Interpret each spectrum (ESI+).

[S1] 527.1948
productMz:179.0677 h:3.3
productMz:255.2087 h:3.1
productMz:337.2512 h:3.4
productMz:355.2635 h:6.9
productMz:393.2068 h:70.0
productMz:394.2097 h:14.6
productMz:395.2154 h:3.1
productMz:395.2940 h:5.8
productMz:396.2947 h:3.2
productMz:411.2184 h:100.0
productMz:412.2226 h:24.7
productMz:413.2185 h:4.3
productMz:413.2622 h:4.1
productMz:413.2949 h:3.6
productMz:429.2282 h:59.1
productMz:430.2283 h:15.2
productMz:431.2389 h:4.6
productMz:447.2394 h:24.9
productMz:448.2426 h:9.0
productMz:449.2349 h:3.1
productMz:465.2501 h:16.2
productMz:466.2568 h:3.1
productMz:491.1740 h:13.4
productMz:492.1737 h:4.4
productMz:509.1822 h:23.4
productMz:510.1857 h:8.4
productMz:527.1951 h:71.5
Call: Mass differences fit H2O to 509.1822, 2 H2O to 491.1740. Tentative formulas, best first: C25H37O8P2+, score 0.67. The first would be C25H36O8P2 as [M+H]+. If C25H37O8P2+: peaks explained: 509.1822 C25H35O7P2+, 491.1740 C25H33O6P2+, 355.2635 C24H35O2+. tR 5.2 min.

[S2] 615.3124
productMz:146.0579 h:8.2
productMz:202.0816 h:48.0
productMz:203.0851 h:7.5
productMz:311.1346 h:3.5
productMz:313.1504 h:100.0
productMz:314.1555 h:13.4
productMz:325.1507 h:45.1
productMz:326.1491 h:8.9
productMz:357.2776 h:5.5
productMz:395.2246 h:3.8
productMz:396.2251 h:3.5
productMz:413.2330 h:8.6
productMz:449.2565 h:3.2
productMz:490.2288 h:5.2
productMz:493.1953 h:6.1
productMz:511.2005 h:10.3
productMz:512.2105 h:3.4
productMz:513.2151 h:3.7
productMz:529.2070 h:11.2 id:C27H30N4NaO6+ (loss of C6H14)
productMz:531.2099 h:3.3
productMz:548.2216 h:3.1
productMz:575.3229 h:7.9
productMz:576.3304 h:5.1
productMz:593.3353 h:17.1
productMz:594.3319 h:5.9
productMz:611.3439 h:8.5
productMz:612.3697 h:3.2
productMz:615.3112 h:28.0 id:C33H44N4NaO6+ (precursor)
Call: [M+Na]+ of C33H44N4O6; best candidate, uncertain: Urobilinogen, CCC1=C(C)C(Cc2[nH]c(Cc3[nH]c(CC4NC(=O)C(C)=C4CC)c(C)c3CCC(=O)O)c(CCC(=O)O)c2C)NC1=O. tR 5.7 min.
Possible structures for C33H44N4O6 [M+Na]+ (probability): 66% Urobilinogen, CCC1=C(C)C(Cc2[nH]c(Cc3[nH]c(CC4NC(=O)C(C)=C4CC)c(C)c3CCC(=O)O)c(CCC(=O)O)c2C)NC1=O; 7% CCC1=C(C)C(Cc2[nH]c(Cc3[nH]c(CC4NC(=O)C(CC)=C4C)c(C)c3CCC(=O)O)c(CCC(=O)O)c2C)NC1=O; 27% other

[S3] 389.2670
productMz:107.0840 h:18.4 id:C8H11+
productMz:109.1003 h:20.0 id:C8H13+
productMz:119.0847 h:18.0 id:C9H11+
productMz:121.0998 h:21.5 id:C9H13+
productMz:133.1003 h:30.8 id:C10H13+
productMz:135.1156 h:17.0 id:C10H15+
productMz:145.1002 h:31.7 id:C11H13+
productMz:147.1162 h:55.0 id:C11H15+
productMz:149.1311 h:20.1 id:C11H17+
productMz:159.1160 h:25.5 id:C12H15+
productMz:161.1314 h:63.5 id:C12H17+
productMz:163.1460 h:15.0 id:C12H19+
productMz:173.1310 h:18.0 id:C13H17+
productMz:175.1475 h:16.2 id:C13H19+
productMz:185.1316 h:16.7 id:C14H17+
productMz:187.1479 h:20.8 id:C14H19+
productMz:199.1466 h:36.8 id:C15H19+
productMz:201.1630 h:41.5 id:C15H21+
productMz:213.1619 h:36.1 id:C16H21+
productMz:215.1783 h:50.2 id:C16H23+
productMz:247.1673 h:15.8 id:C16H23O2+
productMz:309.2566 h:73.8 id:C23H33+ (loss of CH4O4)
productMz:319.2401 h:20.7
productMz:327.2663 h:88.2 id:C23H35O+ (loss of CH2O3)
productMz:337.2508 h:58.6
productMz:355.2611 h:100.0
productMz:356.2654 h:17.8
productMz:373.2701 h:20.1
Call: The ion is C24H37O4+. Likely class: Steroids and steroid derivatives. tR 5.8 min.
Possible structures (probability): 6% 3,12-Diketocholanic acid, CC(CCC(=O)O)C1CCC2C3CCC4CC(=O)CCC4(C)C3CC(=O)C12C as [M+H]+; 5% 3-alpha-7-beta-12-keto, CC(CCC(=O)O)C1CCC2C3C(O)CC4CC(O)CCC4(C)C3CC(=O)C12C as [M+H-H2O]+; 89% other

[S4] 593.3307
productMz:124.0747 h:6.7 id:C7H10NO+
productMz:180.1009 h:100.0 id:C10H14NO2+
productMz:181.1042 h:12.8
productMz:303.1688 h:45.8 id:C17H23N2O3+
productMz:304.1719 h:9.3
productMz:343.1637 h:11.1
productMz:344.1706 h:9.3
productMz:468.2473 h:7.6
Call: [M+H]+ of C33H44N4O6; best candidate, uncertain: Urobilinogen, CCC1=C(C)C(Cc2[nH]c(Cc3[nH]c(CC4NC(=O)C(C)=C4CC)c(C)c3CCC(=O)O)c(CCC(=O)O)c2C)NC1=O. Likely class: Tetrapyrroles and derivatives. tR 5.8 min.
Possible structures for C33H44N4O6 [M+H]+ (probability): 65% Urobilinogen, CCC1=C(C)C(Cc2[nH]c(Cc3[nH]c(CC4NC(=O)C(C)=C4CC)c(C)c3CCC(=O)O)c(CCC(=O)O)c2C)NC1=O; 6% CCC1=C(C)C(Cc2[nH]c(Cc3[nH]c(CC4NC(=O)C(CC)=C4C)c(C)c3CCC(=O)O)c(CCC(=O)O)c2C)NC1=O; 29% other

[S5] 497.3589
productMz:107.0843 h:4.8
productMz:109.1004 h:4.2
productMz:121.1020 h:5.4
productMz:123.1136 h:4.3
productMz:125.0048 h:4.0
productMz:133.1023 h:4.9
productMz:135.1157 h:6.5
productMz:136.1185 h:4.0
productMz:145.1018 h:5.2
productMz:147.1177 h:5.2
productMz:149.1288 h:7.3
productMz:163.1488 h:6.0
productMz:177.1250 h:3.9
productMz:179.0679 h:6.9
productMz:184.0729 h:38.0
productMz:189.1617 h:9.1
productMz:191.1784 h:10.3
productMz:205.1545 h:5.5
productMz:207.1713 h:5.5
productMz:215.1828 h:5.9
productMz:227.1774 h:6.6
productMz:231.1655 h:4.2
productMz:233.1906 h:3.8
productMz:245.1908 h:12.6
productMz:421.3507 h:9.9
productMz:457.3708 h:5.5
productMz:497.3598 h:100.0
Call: Fragments with one fitting formula: 163.1488 C12H19+, 121.1020 C9H13+. Tentative formulas, best first: C27H49N2O6+, score 0.18; C30H50NaO4+, score 0.08. tR 6.7 min.

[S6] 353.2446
productMz:143.0839 h:86.4 id:C11H11+
productMz:145.0999 h:73.2 id:C11H13+
productMz:157.0997 h:65.6 id:C12H13+
productMz:169.1000 h:53.4 id:C13H13+
productMz:170.1072 h:35.6
productMz:171.1145 h:42.7 id:C13H15+
productMz:183.1150 h:65.0 id:C14H15+
productMz:184.1212 h:20.8
productMz:185.1305 h:61.8 id:C14H17+
productMz:196.1230 h:35.7
productMz:197.1306 h:38.4 id:C15H17+
productMz:199.1459 h:38.4 id:C15H19+
productMz:209.1306 h:59.2 id:C16H17+
productMz:210.1367 h:26.5
productMz:211.1450 h:24.2 id:C16H19+
productMz:223.1455 h:23.5 id:C17H19+
productMz:225.1621 h:57.0 id:C17H21+
productMz:227.1417 h:46.8 id:C16H19O+
productMz:235.1464 h:100.0 id:C18H19+
productMz:243.1361 h:29.1 id:C16H19O2+
productMz:245.1515 h:62.6 id:C16H21O2+
productMz:253.1564 h:55.7 id:C18H21O+
productMz:271.1664 h:46.9 id:C18H23O2+ (loss of C6H10)
productMz:285.1827 h:27.8 id:C19H25O2+ (loss of C5H8)
productMz:297.1830 h:58.6 id:C20H25O2+ (loss of C4H8)
productMz:317.2240 h:44.3 id:C24H29+ (loss of 2 H2O)
productMz:335.2335 h:33.3 id:C24H31O+ (loss of H2O)
productMz:353.2454 h:45.9 id:C24H33O2+ (precursor)
Call: The ion is C24H33O2+. Likely class: Steroids and steroid derivatives. This scan alone may not settle the call. tR 5.3 min.

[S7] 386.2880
productMz:67.0540 h:2.9 id:C5H7+
productMz:81.0693 h:10.5 id:C6H9+
productMz:83.0852 h:8.4 id:C6H11+
productMz:85.0279 h:5.7 id:C4H5O2+
productMz:95.0846 h:57.0 id:C7H11+
productMz:96.0882 h:4.2
productMz:97.1002 h:5.5 id:C7H13+
productMz:109.1002 h:52.8 id:C8H13+
productMz:110.1039 h:4.1
productMz:123.1161 h:13.4 id:C9H15+
productMz:144.1008 h:15.3 id:C7H14NO2+
productMz:145.0481 h:3.4 id:C6H9O4+
productMz:165.1622 h:31.5 id:C12H21+
productMz:166.1657 h:3.2
productMz:183.1730 h:36.5 id:C12H23O+
productMz:184.1767 h:3.8
productMz:189.1626 h:1.9
productMz:327.2134 h:4.9 id:C18H31O5+ (loss of C3H9N)
productMz:386.2878 h:100.0 id:C21H40NO5+ (precursor)
Call: Ion C21H40NO5+, likely [M+H]+ of C21H39NO5; structure open. tR 5.7 min.

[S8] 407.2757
productMz:133.0994 h:21.0 id:C10H13+
productMz:145.1001 h:33.0 id:C11H13+
productMz:147.1154 h:23.9 id:C11H15+
productMz:157.0995 h:21.9 id:C12H13+
productMz:159.1146 h:41.9 id:C12H15+
productMz:169.0998 h:19.3 id:C13H13+
productMz:171.1146 h:18.6 id:C13H15+
productMz:183.1144 h:23.0 id:C14H15+
productMz:185.1305 h:27.8 id:C14H17+
productMz:195.1154 h:25.1 id:C15H15+
productMz:197.1298 h:39.8 id:C15H17+
productMz:199.1465 h:33.1 id:C15H19+
productMz:209.1305 h:29.8 id:C16H17+
productMz:211.1463 h:39.7 id:C16H19+
productMz:223.1456 h:24.3 id:C17H19+
productMz:227.1396 h:35.9
productMz:229.1568 h:20.6 id:C16H21O+
productMz:243.1337 h:24.8
productMz:305.2234 h:57.3 id:C23H29+
productMz:323.2336 h:52.6 id:C23H31O+ (loss of CH8O4)
productMz:333.2169 h:36.0
productMz:335.2357 h:40.0 id:C24H31O+ (loss of H8O4)
productMz:351.2290 h:100.0
productMz:352.2325 h:28.9
productMz:353.2432 h:89.1 id:C24H33O2+ (loss of 3 H2O)
productMz:354.2490 h:29.8
productMz:369.2384 h:59.5
productMz:371.2548 h:52.8 id:C24H35O3+ (loss of 2 H2O)
Call: The ion is C24H39O5+. tR 5.1 min.

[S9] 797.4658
productMz:109.1006 h:9.7 id:C8H13+
productMz:141.0171 h:38.7 id:C6H5O4+
productMz:145.0483 h:14.6 id:C6H9O4+
productMz:159.0274 h:20.1 id:C6H7O5+
productMz:161.1323 h:10.4 id:C12H17+
productMz:163.0596 h:18.9 id:C6H11O5+
productMz:163.1467 h:11.6 id:C12H19+
productMz:175.1478 h:10.0 id:C13H19+
productMz:177.1621 h:11.9 id:C13H21+
productMz:189.1606 h:10.9
productMz:191.1782 h:10.1 id:C14H23+
productMz:201.1600 h:9.2
productMz:203.1791 h:27.4 id:C15H23+
productMz:207.1734 h:11.0 id:C14H23O+
productMz:215.1763 h:11.3 id:C16H23+
productMz:217.1939 h:18.4 id:C16H25+
productMz:219.1711 h:12.0 id:C15H23O+
productMz:221.1884 h:16.5 id:C15H25O+
productMz:233.1897 h:9.2 id:C16H25O+
productMz:247.2071 h:14.7 id:C17H27O+
productMz:355.2646 h:16.4 id:C24H35O2+
productMz:383.3280 h:11.1 id:C27H43O+
productMz:405.3505 h:13.5 id:C30H45+
productMz:423.3607 h:100.0 id:C30H47O+
productMz:424.3626 h:27.6
productMz:441.3715 h:55.3 id:C30H49O2+
productMz:442.3735 h:24.3
productMz:599.3925 h:17.5
Call: [M+H]+ of C42H68O14; a weak lead is Soyasaponin III, CC1(C)CC(O)C2(C)CCC3(C)C(=CCC4C5(C)CCC(OC6OC(C(=O)O)C(O)C(O)C6OC6OC(CO)C(O)C(O)C6O)C(C)(CO)C5CCC43C)C2C1 or something close to it. tR 5.8 min.
Possible structures for C42H68O14 [M+H]+ (probability): 68% Soyasaponin III, CC1(C)CC(O)C2(C)CCC3(C)C(=CCC4C5(C)CCC(OC6OC(C(=O)O)C(O)C(O)C6OC6OC(CO)C(O)C(O)C6O)C(C)(CO)C5CCC43C)C2C1; 7% CC1(C)CC2C3=CCC4C5(C)CCC(OC6OC(C(=O)O)C(O)C(O)C6OC6OC(CO)C(O)C(O)C6O)C(C)(CO)C5CCC4(C)C3(C)CCC2(C)CC1O; 25% other

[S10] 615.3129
productMz:105.0696 h:3.2
productMz:146.0544 h:4.9
productMz:180.1017 h:8.1 id:C10H14NO2+
productMz:190.0857 h:3.3
productMz:202.0830 h:48.5
productMz:203.0881 h:3.7
productMz:281.1599 h:6.1
productMz:313.1517 h:100.0
productMz:314.1533 h:22.2
productMz:325.1498 h:55.9
productMz:326.1543 h:12.2
productMz:335.0307 h:4.0
productMz:365.1349 h:3.4
productMz:368.1716 h:3.3
productMz:465.2498 h:3.3
productMz:490.2206 h:6.5
productMz:615.3166 h:20.0 id:C33H44N4NaO6+ (precursor)
Call: Likely Urobilinogen, CCC1=C(C)C(Cc2[nH]c(Cc3[nH]c(CC4NC(=O)C(C)=C4CC)c(C)c3CCC(=O)O)c(CCC(=O)O)c2C)NC1=O (C33H44N4O6, [M+Na]+). tR 5.8 min.
Possible structures for C33H44N4O6 [M+Na]+ (probability): 71% Urobilinogen, CCC1=C(C)C(Cc2[nH]c(Cc3[nH]c(CC4NC(=O)C(C)=C4CC)c(C)c3CCC(=O)O)c(CCC(=O)O)c2C)NC1=O; 8% CCC1=C(C)C(Cc2[nH]c(Cc3[nH]c(CC4NC(=O)C(CC)=C4C)c(C)c3CCC(=O)O)c(CCC(=O)O)c2C)NC1=O; 21% other

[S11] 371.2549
productMz:93.0688 h:27.4 id:C7H9+
productMz:95.0852 h:29.4 id:C7H11+
productMz:105.0688 h:26.9 id:C8H9+
productMz:107.0838 h:46.2 id:C8H11+
productMz:119.0847 h:52.5 id:C9H11+
productMz:133.0993 h:57.9 id:C10H13+
productMz:143.0845 h:24.7 id:C11H11+
productMz:145.0997 h:52.1 id:C11H13+
productMz:147.1153 h:61.1 id:C11H15+
productMz:157.0988 h:41.0 id:C12H13+
productMz:159.1156 h:61.1 id:C12H15+
productMz:161.1306 h:36.9 id:C12H17+
productMz:169.0985 h:26.1 id:C13H13+
productMz:171.1151 h:40.7 id:C13H15+
productMz:173.1308 h:25.2 id:C13H17+
productMz:185.1293 h:29.2
productMz:197.1298 h:32.6 id:C15H17+
productMz:199.1474 h:48.9 id:C15H19+
productMz:211.1465 h:54.8 id:C16H19+
productMz:213.1614 h:50.7 id:C16H21+
productMz:225.1616 h:24.6 id:C17H21+
productMz:229.1563 h:26.8 id:C16H21O+
productMz:247.1679 h:53.0 id:C16H23O2+
productMz:261.1823 h:67.2 id:C17H25O2+
productMz:335.2343 h:24.0 id:C24H31O+ (loss of 2 H2O)
productMz:353.2451 h:59.8 id:C24H33O2+ (loss of H2O)
productMz:355.2605 h:100.0
productMz:371.2538 h:30.3 id:C24H35O3+ (precursor)
Call: The ion is C24H35O3+. tR 5.1 min.

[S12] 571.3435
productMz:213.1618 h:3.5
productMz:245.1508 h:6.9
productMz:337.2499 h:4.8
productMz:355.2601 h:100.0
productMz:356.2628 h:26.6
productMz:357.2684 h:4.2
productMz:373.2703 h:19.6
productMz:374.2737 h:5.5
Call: The ion is C30H51O10+. Much of the strong signal is not assigned to this ion. tR 5.1 min.

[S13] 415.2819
productMz:85.0294 h:9.4 id:C4H5O2+
productMz:95.0840 h:10.4
productMz:107.0847 h:13.0 id:C8H11+
productMz:121.0997 h:12.8
productMz:133.0997 h:12.5
productMz:135.1165 h:9.9 id:C10H15+
productMz:145.0997 h:27.1
productMz:147.1168 h:19.6 id:C11H15+
productMz:149.1321 h:8.3 id:C11H17+
productMz:159.1156 h:25.5
productMz:161.1339 h:15.6
productMz:171.1142 h:10.2
productMz:173.1327 h:19.3 id:C13H17+
productMz:175.1470 h:8.1
productMz:199.1465 h:18.2
productMz:213.1639 h:16.9 id:C16H21+
productMz:215.1771 h:16.3
productMz:227.1804 h:26.0 id:C17H23+
productMz:239.1815 h:9.1
productMz:241.1961 h:17.1 id:C18H25+
productMz:253.1939 h:11.6
productMz:255.2122 h:12.0 id:C19H27+
productMz:289.2150 h:9.1
productMz:357.2792 h:21.3 id:C24H37O2+ (loss of H3NaO2)
productMz:397.3098 h:100.0
productMz:398.3118 h:24.6
productMz:413.2627 h:14.9
productMz:415.2814 h:81.2 id:C24H40NaO4+ (precursor)
Call: The ion is C24H40NaO4+. This scan alone may not settle the call. tR 6.4 min.

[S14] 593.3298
productMz:124.0746 h:7.0 id:C7H10NO+
productMz:180.1004 h:100.0 id:C10H14NO2+
productMz:181.1043 h:11.2
productMz:303.1679 h:43.8
productMz:304.1714 h:10.3
productMz:343.1628 h:12.1
productMz:344.1689 h:9.3
productMz:468.2472 h:7.8
productMz:529.2137 h:3.4
Call: [M+H]+ of C33H44N4O6; best candidate, uncertain: Urobilinogen, CCC1=C(C)C(Cc2[nH]c(Cc3[nH]c(CC4NC(=O)C(C)=C4CC)c(C)c3CCC(=O)O)c(CCC(=O)O)c2C)NC1=O. tR 5.7 min.
Possible structures for C33H44N4O6 [M+H]+ (probability): 64% Urobilinogen, CCC1=C(C)C(Cc2[nH]c(Cc3[nH]c(CC4NC(=O)C(C)=C4CC)c(C)c3CCC(=O)O)c(CCC(=O)O)c2C)NC1=O; 6% CCC1=C(C)C(Cc2[nH]c(Cc3[nH]c(CC4NC(=O)C(CC)=C4C)c(C)c3CCC(=O)O)c(CCC(=O)O)c2C)NC1=O; 30% other

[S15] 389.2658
productMz:95.0849 h:8.3 id:C7H11+
productMz:105.0690 h:10.1 id:C8H9+
productMz:107.0842 h:9.9 id:C8H11+
productMz:119.0845 h:10.3 id:C9H11+
productMz:121.0996 h:5.5 id:C9H13+
productMz:131.0844 h:6.5 id:C10H11+
productMz:133.1000 h:15.3 id:C10H13+
productMz:145.0996 h:15.4 id:C11H13+
productMz:147.1158 h:15.5 id:C11H15+
productMz:157.0993 h:6.2 id:C12H13+
productMz:159.1155 h:16.7 id:C12H15+
productMz:161.1309 h:13.8 id:C12H17+
productMz:171.1154 h:9.5 id:C13H15+
productMz:185.1312 h:7.7 id:C14H17+
productMz:193.1207 h:7.2 id:C12H17O2+
productMz:199.1461 h:10.4 id:C15H19+
productMz:201.1621 h:5.7 id:C15H21+
productMz:207.1360 h:6.9 id:C13H19O2+
productMz:213.1619 h:33.6 id:C16H21+
productMz:227.1782 h:9.4 id:C17H23+
productMz:241.1925 h:8.4 id:C18H25+
productMz:245.1518 h:7.7 id:C16H21O2+
productMz:247.1675 h:8.4 id:C16H23O2+
productMz:259.1669 h:6.8 id:C17H23O2+
productMz:261.1832 h:7.4 id:C17H25O2+
productMz:337.2501 h:8.5
productMz:355.2603 h:100.0
productMz:356.2640 h:14.6
Call: The ion is C24H37O4+. tR 5.6 min.

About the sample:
Organism or sample type: Acinonyx jubatus
MS platform: maXis
Sample metadata: health: unhealthy; method: C18 positive ESI maXis; treatment: original diet (Special Beef); material: feces
Project: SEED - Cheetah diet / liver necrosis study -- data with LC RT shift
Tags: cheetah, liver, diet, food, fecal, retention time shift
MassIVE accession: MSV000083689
